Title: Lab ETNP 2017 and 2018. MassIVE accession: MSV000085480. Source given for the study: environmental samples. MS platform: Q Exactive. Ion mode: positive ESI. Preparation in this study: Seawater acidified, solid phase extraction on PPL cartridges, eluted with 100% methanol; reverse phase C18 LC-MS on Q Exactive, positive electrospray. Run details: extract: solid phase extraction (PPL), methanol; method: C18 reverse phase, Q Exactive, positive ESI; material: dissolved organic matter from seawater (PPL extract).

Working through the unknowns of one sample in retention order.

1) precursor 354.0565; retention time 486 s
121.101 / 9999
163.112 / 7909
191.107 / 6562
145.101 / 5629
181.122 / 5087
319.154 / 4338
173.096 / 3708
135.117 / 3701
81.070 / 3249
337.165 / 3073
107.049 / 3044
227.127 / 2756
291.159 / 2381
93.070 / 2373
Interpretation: Low-mass fragments fit 145.101 C11H13+, 135.117 C10H15+, 121.101 C9H13+, 107.049 C7H7O+, 93.070 C7H9+, 81.070 C6H9+. Tentative formulas, best first: C9H18NNaO10P+ 0.46; C16H17ClNO4S+ 0.09.

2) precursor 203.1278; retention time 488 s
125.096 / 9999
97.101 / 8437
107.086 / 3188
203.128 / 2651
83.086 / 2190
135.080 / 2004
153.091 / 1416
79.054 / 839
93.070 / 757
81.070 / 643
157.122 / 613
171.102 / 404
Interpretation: [M+H]+ of C10H18O4; a weak lead is COC(=O)CCCCCCCC(=O)O or something close to it. Confidence 0.52.
Possible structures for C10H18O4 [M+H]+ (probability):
39% COC(=O)CCCCCCCC(=O)O
9% Sebacic acid, O=C(O)CCCCCCCCC(=O)O
52% not listed
Peak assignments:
79.054 = C6H7+ loss of C4H12O4
81.070 = C6H9+ loss of C4H10O4
83.086 = C6H11+ loss of C4H8O4
93.070 = C7H9+ loss of C3H10O4
97.101 = C7H13+ loss of C3H6O4
107.086 = C8H11+ loss of C2H8O4
125.096 = C8H13O+ loss of C2H6O3
135.080 = C9H11O+ loss of CH8O3
153.091 = C9H13O2+ loss of CH6O2
157.122 = C9H17O2+ loss of CH2O2
171.102 = C9H15O3+ loss of CH4O
203.128 = C10H19O4+ (precursor)

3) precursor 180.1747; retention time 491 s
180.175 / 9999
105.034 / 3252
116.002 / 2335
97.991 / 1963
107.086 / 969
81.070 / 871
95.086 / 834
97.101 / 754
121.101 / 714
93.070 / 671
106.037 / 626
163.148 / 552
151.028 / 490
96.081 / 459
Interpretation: The ion is C12H22N+. May be an in-source fragment.

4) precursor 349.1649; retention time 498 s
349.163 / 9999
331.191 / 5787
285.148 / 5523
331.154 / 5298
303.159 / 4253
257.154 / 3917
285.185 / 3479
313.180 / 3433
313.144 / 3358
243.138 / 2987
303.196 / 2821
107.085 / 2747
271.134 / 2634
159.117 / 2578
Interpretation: Likely formula C19H24O6 ([M+H]+, ion C19H25O6+). Confidence 0.86.
Peak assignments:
107.085 = C8H11+
159.117 = C12H15+ loss of C7H10O6
243.138 = C16H19O2+ loss of C3H6O4
257.154 = C17H21O2+ loss of C2H4O4
271.134 = C17H19O3+ loss of C2H6O3
285.148 = C18H21O3+ loss of CH2O2 + H2O
303.159 = C18H23O4+ loss of CH2O2
313.144 = C19H21O4+ loss of 2 H2O
331.154 = C19H23O5+ loss of H2O
349.163 = C19H25O6+ (precursor)

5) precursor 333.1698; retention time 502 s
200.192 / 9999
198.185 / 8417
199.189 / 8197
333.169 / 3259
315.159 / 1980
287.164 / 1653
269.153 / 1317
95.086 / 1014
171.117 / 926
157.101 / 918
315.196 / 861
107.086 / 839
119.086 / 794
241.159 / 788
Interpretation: The ion is C19H25O5+. Much of the strong signal is not assigned to this ion.

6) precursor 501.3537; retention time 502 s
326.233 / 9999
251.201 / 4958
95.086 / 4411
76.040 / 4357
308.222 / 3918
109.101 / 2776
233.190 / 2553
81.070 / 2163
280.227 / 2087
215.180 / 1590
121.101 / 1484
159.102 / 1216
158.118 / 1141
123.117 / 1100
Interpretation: Likely formula C26H45NO7 ([M+NH4]+, ion C26H49N2O7+). Class: Carboxylic acids and derivatives. Confidence 0.85.
Peak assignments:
76.040 = C2H6NO2+
81.070 = C6H9+
95.086 = C7H11+
109.101 = C8H13+
121.101 = C9H13+
123.117 = C9H15+
158.118 = C8H16NO2+
159.102 = C8H15O3+
215.180 = C16H23+
233.190 = C16H25O+
251.201 = C16H27O2+
280.227 = C17H30NO2+
308.222 = C18H30NO3+ loss of C8H19NO4
326.233 = C18H32NO4+ loss of C8H17NO3

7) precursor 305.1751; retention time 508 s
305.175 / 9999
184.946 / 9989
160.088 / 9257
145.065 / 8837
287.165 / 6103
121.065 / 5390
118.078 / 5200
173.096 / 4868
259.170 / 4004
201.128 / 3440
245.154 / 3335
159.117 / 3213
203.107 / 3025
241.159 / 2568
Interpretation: The ion is C18H25O4+. Confidence 0.99.
Peak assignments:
118.078 = C9H10+•
121.065 = C8H9O+ loss of C10H16O3
145.065 = C10H9O+ loss of C8H16O3
159.117 = C12H15+ loss of C6H10O4
160.088 = C11H12O+•
173.096 = C12H13O+ loss of C6H12O3
201.128 = C14H17O+ loss of C4H8O3
203.107 = C13H15O2+ loss of C5H10O2
241.159 = C17H21O+ loss of CH2O2 + H2O
245.154 = C16H21O2+ loss of C2H4O2
259.170 = C17H23O2+ loss of CH2O2
287.165 = C18H23O3+ loss of H2O
305.175 = C18H25O4+ (precursor)

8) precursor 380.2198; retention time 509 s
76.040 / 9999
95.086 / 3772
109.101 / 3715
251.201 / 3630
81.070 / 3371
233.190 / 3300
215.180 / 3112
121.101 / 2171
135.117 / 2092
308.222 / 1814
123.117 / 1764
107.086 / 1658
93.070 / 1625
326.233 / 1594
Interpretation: Tentative composition C19H35KNO4+. This ion alone may not settle the call. Confidence 0.74.
Peak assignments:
76.040 = C2H6NO2+
81.070 = C6H9+
93.070 = C7H9+
95.086 = C7H11+
107.086 = C8H11+
109.101 = C8H13+
121.101 = C9H13+
123.117 = C9H15+
135.117 = C10H15+
215.180 = C16H23+ loss of C3H12KNO4
233.190 = C16H25O+ loss of C3H10KNO3
251.201 = C16H27O2+ loss of C3H8KNO2
308.222 = C18H30NO3+ loss of CH5KO
326.233 = C18H32NO4+ loss of CH3K

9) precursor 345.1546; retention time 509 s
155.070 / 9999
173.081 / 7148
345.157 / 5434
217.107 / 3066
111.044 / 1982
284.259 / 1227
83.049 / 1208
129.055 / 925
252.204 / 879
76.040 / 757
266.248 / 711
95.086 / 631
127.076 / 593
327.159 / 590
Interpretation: The ion at 173.081 would be the monomer if this is a proton-bound dimer. Tentative formulas, best first: C16H25O8+ 0.56. The first would be C16H24O8 as [M+H]+. Under C16H25O8+: peaks explained: 217.107 C10H17O5+, 173.081 C8H13O4+, 155.070 C8H11O3+, 129.055 C6H9O3+, 127.076 C7H11O2+, 111.044 C6H7O2+, 95.086 C7H11+, 83.049 C5H7O+.

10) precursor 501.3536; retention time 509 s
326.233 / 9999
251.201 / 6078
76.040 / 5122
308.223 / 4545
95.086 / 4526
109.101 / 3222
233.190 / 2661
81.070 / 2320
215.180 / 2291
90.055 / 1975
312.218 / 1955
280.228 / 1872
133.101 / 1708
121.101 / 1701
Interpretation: Likely formula C26H45NO7 ([M+NH4]+, ion C26H49N2O7+). Class: Carboxylic acids and derivatives. Confidence 0.85.
Peak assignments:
76.040 = C2H6NO2+
81.070 = C6H9+
90.055 = C3H8NO2+
95.086 = C7H11+
109.101 = C8H13+
121.101 = C9H13+
133.101 = C10H13+
215.180 = C16H23+
233.190 = C16H25O+
251.201 = C16H27O2+
280.228 = C17H30NO2+
308.223 = C18H30NO3+ loss of C8H19NO4
312.218 = C17H30NO4+ loss of C9H19NO3
326.233 = C18H32NO4+ loss of C8H17NO3

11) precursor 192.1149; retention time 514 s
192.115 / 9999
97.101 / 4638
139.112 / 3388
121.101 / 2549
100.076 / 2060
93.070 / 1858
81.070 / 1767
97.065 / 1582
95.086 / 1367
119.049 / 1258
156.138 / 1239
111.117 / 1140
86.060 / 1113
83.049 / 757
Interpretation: Likely formula C9H18ClNO ([M+H]+, ion C9H19ClNO+). Confidence 0.78.
Possible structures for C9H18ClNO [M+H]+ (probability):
44% 9-chlorononanamide, NC(=O)CCCCCCCCCl
56% not listed
Peak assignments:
81.070 = C6H9+ loss of C3H10ClNO
83.049 = C5H7O+ loss of C4H12ClN
86.060 = C4H8NO+ loss of C5H11Cl
93.070 = C7H9+ loss of C2H10ClNO
95.086 = C7H11+ loss of C2H8ClNO
97.065 = C6H9O+ loss of C3H10ClN
97.101 = C7H13+ loss of C2H6ClNO
100.076 = C5H10NO+ loss of C4H9Cl
111.117 = C8H15+ loss of CH4ClNO
156.138 = C9H18NO+ loss of HCl
192.115 = C9H19ClNO+ (precursor)

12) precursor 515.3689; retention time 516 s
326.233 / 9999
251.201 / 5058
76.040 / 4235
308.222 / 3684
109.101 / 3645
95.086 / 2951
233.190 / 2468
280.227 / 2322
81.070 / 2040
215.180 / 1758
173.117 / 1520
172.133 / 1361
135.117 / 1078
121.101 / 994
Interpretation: Likely formula C27H47NO7 ([M+NH4]+, ion C27H51N2O7+). Class: Carboxylic acids and derivatives. Confidence 0.87.
Peak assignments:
76.040 = C2H6NO2+
81.070 = C6H9+
95.086 = C7H11+
109.101 = C8H13+
121.101 = C9H13+
135.117 = C10H15+
172.133 = C9H18NO2+
173.117 = C9H17O3+
215.180 = C16H23+
233.190 = C16H25O+
251.201 = C16H27O2+
280.227 = C17H30NO2+
308.222 = C18H30NO3+
326.233 = C18H32NO4+ loss of C9H19NO3

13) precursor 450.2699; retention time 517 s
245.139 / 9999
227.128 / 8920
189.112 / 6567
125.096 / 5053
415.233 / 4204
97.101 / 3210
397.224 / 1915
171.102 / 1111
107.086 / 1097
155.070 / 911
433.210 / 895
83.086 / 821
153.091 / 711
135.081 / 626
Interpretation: Tentative composition C21H40NO9+.
Peak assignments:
83.086 = C6H11+
97.101 = C7H13+
107.086 = C8H11+
125.096 = C8H13O+
135.081 = C9H11O+
153.091 = C9H13O2+
155.070 = C8H11O3+
171.102 = C9H15O3+
189.112 = C9H17O4+
227.128 = C12H19O4+
245.139 = C12H21O5+
415.233 = C21H35O8+ loss of H2O + NH3

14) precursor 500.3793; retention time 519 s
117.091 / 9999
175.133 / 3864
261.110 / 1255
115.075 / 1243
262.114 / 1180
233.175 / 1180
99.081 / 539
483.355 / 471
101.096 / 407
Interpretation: [M+NH4]+ of C24H50O9, probably PPG (8), CC(O)COC(C)COC(C)COC(C)COC(C)COC(C)COC(C)COC(C)CO. Class: Organooxygen compounds. Confidence 0.76.
Possible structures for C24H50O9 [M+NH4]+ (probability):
76% PPG (8), CC(O)COC(C)COC(C)COC(C)COC(C)COC(C)COC(C)COC(C)CO
5% OCCCOCCCOCCCOCCCOCCCOCCCOCCCOCCCO
4% CC(O)COC(C)COC(C)COC(C)COCC(C)OCC(C)OCC(C)OCC(C)O
15% not listed
Peak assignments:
99.081 = C6H11O+
101.096 = C6H13O+
115.075 = C6H11O2+
117.091 = C6H13O2+
175.133 = C9H19O3+
233.175 = C12H25O4+
483.355 = C24H51O9+ loss of NH3

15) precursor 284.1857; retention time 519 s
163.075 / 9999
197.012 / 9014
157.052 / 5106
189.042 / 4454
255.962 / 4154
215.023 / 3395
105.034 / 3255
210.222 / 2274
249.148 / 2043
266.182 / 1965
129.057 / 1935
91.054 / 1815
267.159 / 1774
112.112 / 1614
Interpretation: Likely formula C15H22O4 ([M+NH4]+, ion C15H26NO4+).

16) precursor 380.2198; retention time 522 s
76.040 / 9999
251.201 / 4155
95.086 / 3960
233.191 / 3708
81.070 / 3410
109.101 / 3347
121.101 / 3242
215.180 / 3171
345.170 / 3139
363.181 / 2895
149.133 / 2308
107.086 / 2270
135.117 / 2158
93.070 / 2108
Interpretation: Tentative formulas, best first: C17H35NO6P+ 0.63. The first would be C17H34NO6P as [M+H]+. Under C17H35NO6P+: assigned ions: 251.201 C16H27O2+, 233.191 C16H25O+, 215.180 C16H23+, 149.133 C11H17+, 135.117 C10H15+, 121.101 C9H13+, 109.101 C8H13+, 107.086 C8H11+, 95.086 C7H11+, 93.070 C7H9+, 81.070 C6H9+, 76.040 C2H6NO2+.

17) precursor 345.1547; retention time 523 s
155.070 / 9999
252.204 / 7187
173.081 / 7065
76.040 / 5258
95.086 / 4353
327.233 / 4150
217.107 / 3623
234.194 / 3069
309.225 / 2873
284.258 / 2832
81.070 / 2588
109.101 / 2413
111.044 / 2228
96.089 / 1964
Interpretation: The ion at 173.081 would be the monomer if this is a proton-bound dimer. Low-mass fragments fit 173.081 C8H13O4+, 155.070 C8H11O3+, 111.044 C6H7O2+, 109.101 C8H13+, 95.086 C7H11+, 81.070 C6H9+, 76.040 C2H6NO2+.

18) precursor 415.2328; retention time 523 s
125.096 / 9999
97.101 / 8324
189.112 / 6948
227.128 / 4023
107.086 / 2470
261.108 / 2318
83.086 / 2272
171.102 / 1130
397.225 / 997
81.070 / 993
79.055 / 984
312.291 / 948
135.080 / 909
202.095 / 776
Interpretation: Tentative formulas, best first: C21H35O8+ 0.89. Under C21H35O8+: peaks explained: 227.128 C12H19O4+, 189.112 C9H17O4+, 171.102 C9H15O3+, 135.080 C9H11O+, 125.096 C8H13O+, 107.086 C8H11+, 97.101 C7H13+, 83.086 C6H11+, 81.070 C6H9+, 79.055 C6H7+.

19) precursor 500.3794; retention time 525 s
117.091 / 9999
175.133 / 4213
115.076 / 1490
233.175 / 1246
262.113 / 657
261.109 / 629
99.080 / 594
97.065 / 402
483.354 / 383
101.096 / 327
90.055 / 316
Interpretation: [M+NH4]+ of C24H50O9, probably PPG (8), CC(O)COC(C)COC(C)COC(C)COC(C)COC(C)COC(C)COC(C)CO. Class: Organooxygen compounds. Confidence 0.75.
Possible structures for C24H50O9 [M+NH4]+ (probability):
75% PPG (8), CC(O)COC(C)COC(C)COC(C)COC(C)COC(C)COC(C)COC(C)CO
5% OCCCOCCCOCCCOCCCOCCCOCCCOCCCOCCCO
4% CC(O)COC(C)COC(C)COC(C)COCC(C)OCC(C)OCC(C)OCC(C)O
16% not listed
Peak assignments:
97.065 = C6H9O+
99.080 = C6H11O+
115.076 = C6H11O2+
117.091 = C6H13O2+
175.133 = C9H19O3+
233.175 = C12H25O4+

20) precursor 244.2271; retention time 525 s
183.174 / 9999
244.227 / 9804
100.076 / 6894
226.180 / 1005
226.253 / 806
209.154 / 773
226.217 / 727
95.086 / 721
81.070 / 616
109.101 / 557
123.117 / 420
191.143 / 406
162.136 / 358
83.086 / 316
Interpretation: Likely formula C14H29NO2 ([M+H]+, ion C14H30NO2+). Confidence 0.87.
Peak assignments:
81.070 = C6H9+ loss of C8H21NO2
95.086 = C7H11+ loss of C7H19NO2
100.076 = C5H10NO+ loss of C9H20O
109.101 = C8H13+ loss of C6H17NO2
123.117 = C9H15+ loss of C5H15NO2
183.174 = C12H23O+ loss of C2H7NO
226.217 = C14H28NO+ loss of H2O
244.227 = C14H30NO2+ (precursor)

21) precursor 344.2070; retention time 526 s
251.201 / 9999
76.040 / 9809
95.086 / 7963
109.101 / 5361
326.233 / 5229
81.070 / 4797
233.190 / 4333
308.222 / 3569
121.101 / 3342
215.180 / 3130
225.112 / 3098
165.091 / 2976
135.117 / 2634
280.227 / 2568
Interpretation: Tentative composition C17H30NO6+. Confidence 0.79.
Peak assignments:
81.070 = C6H9+
95.086 = C7H11+
109.101 = C8H13+
121.101 = C9H13+
135.117 = C10H15+
165.091 = C10H13O2+ loss of C7H17NO4
215.180 = C16H23+ loss of CH7NO6
225.112 = C12H17O4+ loss of C5H13NO2
233.190 = C16H25O+ loss of CH5NO5
251.201 = C16H27O2+ loss of CH3NO4

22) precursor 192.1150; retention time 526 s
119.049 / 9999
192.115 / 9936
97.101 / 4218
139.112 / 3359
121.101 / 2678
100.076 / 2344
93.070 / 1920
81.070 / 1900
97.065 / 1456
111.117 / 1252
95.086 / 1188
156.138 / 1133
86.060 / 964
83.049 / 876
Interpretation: Likely formula C9H18ClNO ([M+H]+, ion C9H19ClNO+). This scan alone may not settle the call. Confidence 0.73.
Possible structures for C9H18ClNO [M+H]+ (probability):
32% 9-chlorononanamide, NC(=O)CCCCCCCCCl
68% not listed
Peak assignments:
81.070 = C6H9+ loss of C3H10ClNO
83.049 = C5H7O+ loss of C4H12ClN
86.060 = C4H8NO+ loss of C5H11Cl
93.070 = C7H9+ loss of C2H10ClNO
95.086 = C7H11+ loss of C2H8ClNO
97.065 = C6H9O+ loss of C3H10ClN
97.101 = C7H13+ loss of C2H6ClNO
100.076 = C5H10NO+ loss of C4H9Cl
111.117 = C8H15+ loss of CH4ClNO
156.138 = C9H18NO+ loss of HCl
192.115 = C9H19ClNO+ (precursor)

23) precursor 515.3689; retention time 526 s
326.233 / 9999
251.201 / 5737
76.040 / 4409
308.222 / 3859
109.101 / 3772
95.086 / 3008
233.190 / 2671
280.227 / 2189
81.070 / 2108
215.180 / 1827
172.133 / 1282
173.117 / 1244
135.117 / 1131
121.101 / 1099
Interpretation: Likely formula C27H47NO7 ([M+NH4]+, ion C27H51N2O7+). Class: Carboxylic acids and derivatives. Confidence 0.87.
Peak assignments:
76.040 = C2H6NO2+
81.070 = C6H9+
95.086 = C7H11+
109.101 = C8H13+
121.101 = C9H13+
135.117 = C10H15+
172.133 = C9H18NO2+
173.117 = C9H17O3+
215.180 = C16H23+
233.190 = C16H25O+
251.201 = C16H27O2+
280.227 = C17H30NO2+
308.222 = C18H30NO3+
326.233 = C18H32NO4+ loss of C9H19NO3

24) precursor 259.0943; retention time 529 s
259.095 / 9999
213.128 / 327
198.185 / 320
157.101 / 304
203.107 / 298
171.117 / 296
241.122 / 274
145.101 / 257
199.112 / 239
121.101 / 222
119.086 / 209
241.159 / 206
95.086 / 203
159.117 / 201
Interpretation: Likely formula C13H16O4 ([M+Na]+, ion C13H16NaO4+). Confidence 0.76.
Peak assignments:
95.086 = C7H11+ loss of C6H5NaO4
119.086 = C9H11+ loss of C4H5NaO4
121.101 = C9H13+ loss of C4H3NaO4
145.101 = C11H13+ loss of C2H3NaO4
157.101 = C12H13+ loss of CH3NaO4
259.095 = C13H16NaO4+ (precursor)

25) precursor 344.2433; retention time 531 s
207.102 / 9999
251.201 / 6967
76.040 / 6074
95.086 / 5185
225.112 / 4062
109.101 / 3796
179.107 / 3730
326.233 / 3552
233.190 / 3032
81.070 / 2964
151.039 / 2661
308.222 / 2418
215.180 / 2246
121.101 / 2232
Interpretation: Likely formula C18H33NO5 ([M+H]+, ion C18H34NO5+). Class: Carboxylic acids and derivatives. Confidence 0.98.
Possible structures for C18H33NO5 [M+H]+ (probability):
11% O=C(O)CNC(=O)CCCCCCCCC(=O)CCCCCCO (in silico)
89% not listed
Peak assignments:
76.040 = C2H6NO2+
81.070 = C6H9+
95.086 = C7H11+
109.101 = C8H13+
121.101 = C9H13+
151.039 = C8H7O3+ loss of C10H27NO2
179.107 = C11H15O2+ loss of C7H19NO3
215.180 = C16H23+ loss of C2H11NO5
233.190 = C16H25O+ loss of C2H9NO4
251.201 = C16H27O2+ loss of C2H7NO3
308.222 = C18H30NO3+ loss of 2 H2O
326.233 = C18H32NO4+ loss of H2O

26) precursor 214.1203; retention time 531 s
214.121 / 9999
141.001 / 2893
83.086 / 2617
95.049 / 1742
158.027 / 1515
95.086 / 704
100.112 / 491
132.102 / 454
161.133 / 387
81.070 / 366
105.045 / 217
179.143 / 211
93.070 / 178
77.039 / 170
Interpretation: Likely formula C12H17NO ([M+Na]+, ion C12H17NNaO+). Class: Benzene and substituted derivatives. This ion alone may not settle the call. Confidence 0.91.
Peak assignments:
77.039 = C6H5+ loss of C6H12NNaO
81.070 = C6H9+ loss of C6H8NNaO
83.086 = C6H11+ loss of C6H6NNaO
93.070 = C7H9+ loss of C5H8NNaO
95.049 = C6H7O+ loss of C6H10NNa
95.086 = C7H11+ loss of C5H6NNaO
100.112 = C6H14N+ loss of C6H3NaO
161.133 = C12H17+ loss of NNaO
214.121 = C12H17NNaO+ (precursor)

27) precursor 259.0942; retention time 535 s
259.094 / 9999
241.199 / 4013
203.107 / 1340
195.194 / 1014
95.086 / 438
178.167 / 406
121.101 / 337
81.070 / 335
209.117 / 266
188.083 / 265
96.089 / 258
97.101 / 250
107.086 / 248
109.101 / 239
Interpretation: Likely formula C13H16O4 ([M+Na]+, ion C13H16NaO4+).

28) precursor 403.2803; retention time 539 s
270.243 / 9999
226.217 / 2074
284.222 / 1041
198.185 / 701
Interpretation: Likely formula C20H38N2O6 ([M+H]+, ion C20H39N2O6+). Confidence 0.85.
Possible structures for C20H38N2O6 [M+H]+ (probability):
28% CCCCCCCCCCCC(=O)N(CCO)CCN(CC(=O)O)CC(=O)O
8% CCCCCCCCCCCC(=O)NCCN(CCOCC(=O)O)CC(=O)O
64% not listed
Peak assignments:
198.185 = C12H24NO+
226.217 = C14H28NO+ loss of C6H11NO5
270.243 = C16H32NO2+ loss of C4H7NO4
284.222 = C16H30NO3+ loss of C4H9NO3

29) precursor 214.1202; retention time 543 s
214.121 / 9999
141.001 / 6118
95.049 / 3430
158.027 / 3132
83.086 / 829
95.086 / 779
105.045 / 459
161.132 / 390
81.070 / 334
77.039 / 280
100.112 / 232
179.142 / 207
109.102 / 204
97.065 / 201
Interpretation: Tentative composition C12H17NNaO+. This ion alone may not settle the call.
